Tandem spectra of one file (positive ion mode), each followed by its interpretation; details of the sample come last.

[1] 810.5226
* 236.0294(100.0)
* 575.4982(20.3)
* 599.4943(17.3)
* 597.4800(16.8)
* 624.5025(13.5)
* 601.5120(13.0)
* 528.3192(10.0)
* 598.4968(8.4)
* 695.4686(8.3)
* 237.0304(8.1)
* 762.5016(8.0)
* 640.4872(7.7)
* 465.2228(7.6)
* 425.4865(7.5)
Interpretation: Ion C42H78NNaO10P+, likely [M+Na]+ of C42H78NO10P; structure open. A better scan would help confirm this. Estimated probability 0.80. It comes off at 11.2 min.

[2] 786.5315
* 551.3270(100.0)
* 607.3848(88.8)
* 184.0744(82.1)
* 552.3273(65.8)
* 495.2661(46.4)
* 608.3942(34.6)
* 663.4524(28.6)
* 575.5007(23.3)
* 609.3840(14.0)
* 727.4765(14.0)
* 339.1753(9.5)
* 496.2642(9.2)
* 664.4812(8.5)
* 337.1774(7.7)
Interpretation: Ion formula probably C42H77NO10P+. A better scan would help confirm this. It comes off at 11.4 min.

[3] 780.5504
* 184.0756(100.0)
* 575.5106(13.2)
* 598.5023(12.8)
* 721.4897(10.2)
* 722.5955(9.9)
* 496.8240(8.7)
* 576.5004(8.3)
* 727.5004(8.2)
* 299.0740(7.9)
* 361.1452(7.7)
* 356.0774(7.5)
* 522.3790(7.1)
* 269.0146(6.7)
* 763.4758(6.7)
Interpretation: Peaks explained: 576.5004 C36H66NO4+, 184.0756 C12H10NO+. Probably PC 36:5, C44H78NO8P, as [M+H]+. Estimated probability 0.75. It comes off at 11.5 min.

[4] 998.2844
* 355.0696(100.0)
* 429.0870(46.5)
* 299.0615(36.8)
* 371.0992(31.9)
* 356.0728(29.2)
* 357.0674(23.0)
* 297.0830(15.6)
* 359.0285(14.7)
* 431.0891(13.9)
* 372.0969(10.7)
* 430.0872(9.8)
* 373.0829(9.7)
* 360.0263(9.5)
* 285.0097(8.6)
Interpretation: Reads as siloxane background ion. Estimated probability 0.95. It comes off at 11.6 min.

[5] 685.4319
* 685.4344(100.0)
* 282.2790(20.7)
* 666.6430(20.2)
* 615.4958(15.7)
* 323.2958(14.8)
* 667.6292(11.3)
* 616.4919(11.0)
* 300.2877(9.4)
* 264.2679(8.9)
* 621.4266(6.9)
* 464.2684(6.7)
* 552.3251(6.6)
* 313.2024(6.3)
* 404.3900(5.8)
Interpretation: Ion formula probably C42H63NaO4P+. Another ion of the same compound would help confirm this. It comes off at 11.6 min.

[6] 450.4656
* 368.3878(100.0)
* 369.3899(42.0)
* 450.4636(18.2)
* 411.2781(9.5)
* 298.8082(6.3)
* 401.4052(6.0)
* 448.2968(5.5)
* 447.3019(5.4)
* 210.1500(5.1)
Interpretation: Ion formula probably C30H60NO+. A better scan would help confirm this. Estimated probability 0.69. It comes off at 11.6 min.

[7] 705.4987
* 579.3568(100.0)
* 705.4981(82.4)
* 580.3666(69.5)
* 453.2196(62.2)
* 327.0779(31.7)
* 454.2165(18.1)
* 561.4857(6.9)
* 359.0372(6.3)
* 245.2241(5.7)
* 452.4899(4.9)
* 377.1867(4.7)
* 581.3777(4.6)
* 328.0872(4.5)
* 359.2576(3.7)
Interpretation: Main product ions: 579.3568 C36H52O4P+, 453.2196 C27H34O4P+, 327.0779 C18H16O4P+. Ion formula probably C45H70O4P+. Estimated probability 0.72. It comes off at 11.6 min.
Chance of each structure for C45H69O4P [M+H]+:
- tris(4-nonylphenyl) phosphate, CCCCCCCCCc1ccc(OP(=O)(Oc2ccc(CCCCCCCCC)cc2)Oc2ccc(CCCCCCCCC)cc2)cc1: 0.09
- tris(2-nonylphenyl) phosphate, CCCCCCCCCc1ccccc1OP(=O)(Oc1ccccc1CCCCCCCCC)Oc1ccccc1CCCCCCCCC: 0.08
- tris[2-(7-methyloctyl)phenyl] phosphate, CC(C)CCCCCCc1ccccc1OP(=O)(Oc1ccccc1CCCCCCC(C)C)Oc1ccccc1CCCCCCC(C)C: 0.04
- other: 0.79

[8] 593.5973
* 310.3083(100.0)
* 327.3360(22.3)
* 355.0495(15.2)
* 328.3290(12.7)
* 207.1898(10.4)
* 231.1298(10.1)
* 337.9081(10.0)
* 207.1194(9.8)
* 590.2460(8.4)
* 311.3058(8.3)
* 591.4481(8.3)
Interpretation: Assigned ions: 327.3360 C20H43N2O+, 311.3058 C19H39N2O+. Ion formula probably C38H77N2O2+. It comes off at 11.6 min.

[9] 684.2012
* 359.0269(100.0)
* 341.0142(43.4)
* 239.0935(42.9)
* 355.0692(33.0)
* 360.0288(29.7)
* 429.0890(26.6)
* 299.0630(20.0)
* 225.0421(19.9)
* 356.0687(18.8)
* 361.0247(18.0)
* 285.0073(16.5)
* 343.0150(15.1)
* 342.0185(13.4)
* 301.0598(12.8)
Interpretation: Reads as siloxane background ion. Estimated probability 0.95. It comes off at 11.8 min.

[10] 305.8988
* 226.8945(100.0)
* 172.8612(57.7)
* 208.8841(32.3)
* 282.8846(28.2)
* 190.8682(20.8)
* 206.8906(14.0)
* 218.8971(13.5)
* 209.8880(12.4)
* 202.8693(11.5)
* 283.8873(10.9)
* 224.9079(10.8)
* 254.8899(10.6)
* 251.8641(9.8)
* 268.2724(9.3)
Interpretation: Reads as inorganic or metal-containing ion. Estimated probability 0.65. It comes off at 12.3 min.

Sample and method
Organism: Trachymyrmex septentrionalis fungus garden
Instrument: maXis
Extract: dichloromethane/methanol
Material: fungus garden
Method: C18 reversed phase, ESI, maXis Q-TOF
Title: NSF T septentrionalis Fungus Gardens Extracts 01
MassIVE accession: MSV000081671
